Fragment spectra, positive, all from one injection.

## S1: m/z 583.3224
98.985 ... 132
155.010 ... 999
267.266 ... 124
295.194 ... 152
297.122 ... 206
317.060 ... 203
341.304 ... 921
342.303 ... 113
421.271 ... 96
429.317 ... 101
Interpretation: Probably LPI 18:0, C27H53O12P, as [M+H-H2O]+.
Annotated peaks: 98.985 H4O4P+ | 155.010 C3H8O5P+ | 267.266 C18H35O+ | 297.122 C15H22O4P+ | 341.304 C21H41O3+ | 421.271 C21H42O6P+

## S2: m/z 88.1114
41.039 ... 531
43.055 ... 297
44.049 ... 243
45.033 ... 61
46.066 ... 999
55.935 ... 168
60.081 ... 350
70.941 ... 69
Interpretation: C5H14N+; most likely C5H13N as [M+H]+. No structure assigned.
Annotated peaks: 41.039 C3H5+ | 43.055 C3H7+ | 44.049 C2H6N+ | 46.066 C2H8N+ | 60.081 C3H10N+

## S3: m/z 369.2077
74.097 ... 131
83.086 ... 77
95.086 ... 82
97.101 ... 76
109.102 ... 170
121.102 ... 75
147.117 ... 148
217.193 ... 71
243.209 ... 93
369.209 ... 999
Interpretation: By mass alone: 147.117 C11H15+, 121.102 C9H13+, 109.102 C8H13+, 97.101 C7H13+, 95.086 C7H11+, 83.086 C6H11+, 74.097 C4H12N+.

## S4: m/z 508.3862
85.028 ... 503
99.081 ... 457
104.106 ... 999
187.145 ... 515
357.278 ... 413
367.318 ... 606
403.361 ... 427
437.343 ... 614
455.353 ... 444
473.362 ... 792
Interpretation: By mass alone: 104.106 C5H14NO+, 99.081 C6H11O+, 85.028 C4H5O2+. Often a marker: 104.106 (choline); isomers are possible.

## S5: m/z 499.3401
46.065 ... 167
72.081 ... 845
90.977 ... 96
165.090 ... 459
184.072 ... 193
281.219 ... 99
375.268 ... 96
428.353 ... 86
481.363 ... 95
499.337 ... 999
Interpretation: By mass alone: 72.081 C4H10N+, 46.065 C2H8N+.

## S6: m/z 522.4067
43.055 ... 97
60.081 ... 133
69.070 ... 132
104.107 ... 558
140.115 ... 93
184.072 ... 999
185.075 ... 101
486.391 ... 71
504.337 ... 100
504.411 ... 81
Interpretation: By mass alone: 104.107 C5H14NO+, 69.070 C5H9+, 60.081 C3H10N+, 43.055 C3H7+. Often a marker: 104.107 (choline); isomers are possible.

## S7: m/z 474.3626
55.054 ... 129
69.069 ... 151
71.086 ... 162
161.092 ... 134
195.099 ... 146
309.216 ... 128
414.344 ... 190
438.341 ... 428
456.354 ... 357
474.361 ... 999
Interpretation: Neutral losses: 2 H2O to 438.341. By mass alone: 71.086 C5H11+, 69.069 C5H9+, 55.054 C4H7+.

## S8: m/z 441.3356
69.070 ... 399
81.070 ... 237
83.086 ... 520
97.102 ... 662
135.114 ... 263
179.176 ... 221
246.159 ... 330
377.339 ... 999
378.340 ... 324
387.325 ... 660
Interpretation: Ion formula probably C29H45O3+.

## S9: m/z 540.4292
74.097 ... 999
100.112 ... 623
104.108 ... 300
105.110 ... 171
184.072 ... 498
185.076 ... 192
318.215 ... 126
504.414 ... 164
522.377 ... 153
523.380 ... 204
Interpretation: By mass alone: 104.108 C5H14NO+, 100.112 C6H14N+, 74.097 C4H12N+. Often a marker: 104.108 (choline); isomers are possible.

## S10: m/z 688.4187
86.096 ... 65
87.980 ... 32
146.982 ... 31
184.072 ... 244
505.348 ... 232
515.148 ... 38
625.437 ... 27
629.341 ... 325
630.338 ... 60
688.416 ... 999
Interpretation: A weak lead: PC 25:1;O2, C33H64NO10P, [M+Na]+.
Annotated peaks: 86.096 C5H12N+ | 146.982 C2H5NaO4P+ | 629.341 C30H55NaO10P+ | 630.338 C29H54NNaO10P+ | 688.416 C33H64NNaO10P+ (precursor)

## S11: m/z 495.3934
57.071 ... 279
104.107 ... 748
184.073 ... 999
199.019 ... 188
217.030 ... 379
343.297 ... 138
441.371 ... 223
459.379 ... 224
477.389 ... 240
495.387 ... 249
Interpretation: By mass alone: 104.107 C5H14NO+, 57.071 C4H9+. Often a marker: 104.107 (choline); isomers are possible.

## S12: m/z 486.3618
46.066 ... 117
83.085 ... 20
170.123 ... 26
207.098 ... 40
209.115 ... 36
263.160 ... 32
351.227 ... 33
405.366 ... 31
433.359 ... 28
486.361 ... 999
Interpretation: By mass alone: 83.085 C6H11+, 46.066 C2H8N+.

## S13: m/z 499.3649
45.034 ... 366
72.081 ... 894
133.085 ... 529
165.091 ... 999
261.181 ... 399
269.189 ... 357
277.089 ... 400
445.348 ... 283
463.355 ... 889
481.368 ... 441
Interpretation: By mass alone: 72.081 C4H10N+, 45.034 C2H5O+.

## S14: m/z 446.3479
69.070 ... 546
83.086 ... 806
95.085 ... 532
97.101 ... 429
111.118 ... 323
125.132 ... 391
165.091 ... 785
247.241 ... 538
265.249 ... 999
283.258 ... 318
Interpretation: Ion formula probably C24H48NO6+.
Annotated peaks: 69.070 C5H9+ | 83.086 C6H11+ | 95.085 C7H11+ | 97.101 C7H13+ | 125.132 C9H17+ | 165.091 C10H13O2+
Possible structures for C24H44O6 [M+NH4]+ (probability): 23% Sorbitan monooleate, CCCCCCCCC=CCCCCCCCC(=O)OCC(O)C1OCC(O)C1O | 5% Stearolac, CCCCCCCCCCCCCCCCCC(=O)OC(C)C(=O)OC(C)C(=O)O | 72% something else

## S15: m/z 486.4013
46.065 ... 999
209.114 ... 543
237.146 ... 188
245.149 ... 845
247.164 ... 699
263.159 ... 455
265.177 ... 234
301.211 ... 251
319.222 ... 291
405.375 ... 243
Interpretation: By mass alone: 46.065 C2H8N+.

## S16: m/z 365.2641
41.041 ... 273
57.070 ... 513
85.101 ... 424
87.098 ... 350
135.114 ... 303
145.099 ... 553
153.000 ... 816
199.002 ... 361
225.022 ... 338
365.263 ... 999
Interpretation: By mass alone: 85.101 C6H13+, 57.070 C4H9+.

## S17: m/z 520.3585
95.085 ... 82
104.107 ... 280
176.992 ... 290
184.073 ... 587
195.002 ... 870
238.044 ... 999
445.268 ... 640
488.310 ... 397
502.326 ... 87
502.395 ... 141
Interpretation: By mass alone: 104.107 C5H14NO+, 95.085 C7H11+. Often a marker: 104.107 (choline); isomers are possible.

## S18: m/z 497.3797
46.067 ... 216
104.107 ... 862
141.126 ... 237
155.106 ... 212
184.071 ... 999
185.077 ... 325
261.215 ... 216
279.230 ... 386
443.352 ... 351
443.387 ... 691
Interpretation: By mass alone: 104.107 C5H14NO+. Often a marker: 104.107 (choline); isomers are possible.

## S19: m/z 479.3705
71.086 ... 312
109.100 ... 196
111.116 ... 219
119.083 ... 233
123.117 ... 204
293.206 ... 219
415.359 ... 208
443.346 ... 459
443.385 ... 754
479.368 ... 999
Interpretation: Neutral losses: 2 H2O to 443.346. By mass alone: 123.117 C9H15+, 111.116 C8H15+, 71.086 C5H11+.

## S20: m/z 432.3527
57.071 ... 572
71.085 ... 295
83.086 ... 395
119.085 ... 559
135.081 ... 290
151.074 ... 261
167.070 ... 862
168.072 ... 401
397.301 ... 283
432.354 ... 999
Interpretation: By mass alone: 83.086 C6H11+, 71.085 C5H11+, 57.071 C4H9+. Tentative formulas, best first: C24H50NO3S+ (61% of fragment height).

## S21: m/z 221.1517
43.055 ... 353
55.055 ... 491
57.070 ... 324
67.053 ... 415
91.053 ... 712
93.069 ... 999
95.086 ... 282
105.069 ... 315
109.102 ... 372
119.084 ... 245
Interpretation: By mass alone: 109.102 C8H13+, 95.086 C7H11+, 57.070 C4H9+, 55.055 C4H7+, 43.055 C3H7+. Tentative formulas, best first: C12H22NaO2+ (77% of fragment height).

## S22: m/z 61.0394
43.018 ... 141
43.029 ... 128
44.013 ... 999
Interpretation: Ion formula probably CH5N2O+.
Annotated peaks: 44.013 CH2NO+
Possible structures for CH4N2O [M+H]+ (probability): 20% Urea, NC(N)=O | 3% Formylhydrazine, NNC=O | 77% something else

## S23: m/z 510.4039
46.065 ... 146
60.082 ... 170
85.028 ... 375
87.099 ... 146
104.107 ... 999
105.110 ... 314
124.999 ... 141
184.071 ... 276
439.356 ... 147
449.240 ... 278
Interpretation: By mass alone: 104.107 C5H14NO+, 85.028 C4H5O2+, 60.082 C3H10N+, 46.065 C2H8N+. Often a marker: 104.107 (choline), 85.028 (the acylcarnitine marker); isomers are possible.

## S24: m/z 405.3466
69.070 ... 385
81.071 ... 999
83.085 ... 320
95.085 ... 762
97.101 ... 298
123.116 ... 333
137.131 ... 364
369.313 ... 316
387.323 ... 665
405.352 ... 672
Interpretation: By mass alone: 123.116 C9H15+, 97.101 C7H13+, 95.085 C7H11+, 83.085 C6H11+, 81.071 C6H9+, 69.070 C5H9+.

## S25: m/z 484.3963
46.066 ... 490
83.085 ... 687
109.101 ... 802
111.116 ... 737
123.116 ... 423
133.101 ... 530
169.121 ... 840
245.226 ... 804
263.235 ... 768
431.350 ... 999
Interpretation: By mass alone: 133.101 C10H13+, 111.116 C8H15+, 109.101 C8H13+, 83.085 C6H11+, 46.066 C2H8N+.

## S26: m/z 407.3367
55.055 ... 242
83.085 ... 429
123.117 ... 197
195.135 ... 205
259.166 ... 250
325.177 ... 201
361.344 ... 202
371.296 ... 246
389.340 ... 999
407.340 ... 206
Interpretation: By mass alone: 123.117 C9H15+, 83.085 C6H11+, 55.055 C4H7+.

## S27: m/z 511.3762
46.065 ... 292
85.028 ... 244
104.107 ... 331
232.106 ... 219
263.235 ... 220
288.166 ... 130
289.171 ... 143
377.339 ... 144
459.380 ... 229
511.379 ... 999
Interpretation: By mass alone: 104.107 C5H14NO+, 46.065 C2H8N+. Often a marker: 104.107 (choline); isomers are possible. Tentative formulas, best first: C28H51N2O6+ (87% of fragment height).

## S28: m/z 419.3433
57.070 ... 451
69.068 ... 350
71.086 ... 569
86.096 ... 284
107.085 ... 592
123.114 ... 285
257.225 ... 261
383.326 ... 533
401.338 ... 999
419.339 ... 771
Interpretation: By mass alone: 107.085 C8H11+, 86.096 C5H12N+, 71.086 C5H11+, 57.070 C4H9+. Often a marker: 86.096 (leucine or isoleucine immonium); isomers are possible.

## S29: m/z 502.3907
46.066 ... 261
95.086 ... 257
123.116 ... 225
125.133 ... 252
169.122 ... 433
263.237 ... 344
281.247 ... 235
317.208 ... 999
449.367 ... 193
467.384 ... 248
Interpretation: Tentative formulas, best first: C31H52NO4+ (78% of fragment height). If C31H52NO4+: fragments: 317.208 C20H29O3+, 281.247 C18H33O2+, 263.237 C18H31O+, 169.122 C10H17O2+, 125.133 C9H17+, 123.116 C9H15+, 95.086 C7H11+, 46.066 C2H8N+.

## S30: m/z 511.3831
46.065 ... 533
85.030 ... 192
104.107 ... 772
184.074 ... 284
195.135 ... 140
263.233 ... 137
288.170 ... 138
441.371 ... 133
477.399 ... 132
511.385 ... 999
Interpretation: By mass alone: 104.107 C5H14NO+, 46.065 C2H8N+. Often a marker: 104.107 (choline); isomers are possible.

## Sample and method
Organism: Homo sapiens
Acquired on: 6545 Q-TOF LC/MS
Study: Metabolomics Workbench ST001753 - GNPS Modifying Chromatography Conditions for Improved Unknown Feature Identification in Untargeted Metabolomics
